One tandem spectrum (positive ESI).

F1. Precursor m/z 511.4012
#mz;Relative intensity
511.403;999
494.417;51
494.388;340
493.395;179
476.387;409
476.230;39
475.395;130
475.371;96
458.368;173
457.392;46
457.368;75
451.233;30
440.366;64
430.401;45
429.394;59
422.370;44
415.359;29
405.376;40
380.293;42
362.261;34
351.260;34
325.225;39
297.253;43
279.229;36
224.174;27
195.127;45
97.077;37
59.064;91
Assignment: Precursor loses 3 H2O to 457.368. Small ions: 97.077 C5H9N2+. Formula: undetermined. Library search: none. RT 72 s.

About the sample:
Study organism: Homo sapiens
Study design: Plasma from patients in an intensive weight management clinic was profiled by untargeted metabolomics. Patients differed in glycemic status (normoglycemic, pre-diabetic, diabetic) and in the presence of neuropathy. The design supports comparing these groups.
Sample: neuropathy: Neuropathy; method: reversed-phase LC-MS QTOF positive mode; clinical group: Diabetic
Study: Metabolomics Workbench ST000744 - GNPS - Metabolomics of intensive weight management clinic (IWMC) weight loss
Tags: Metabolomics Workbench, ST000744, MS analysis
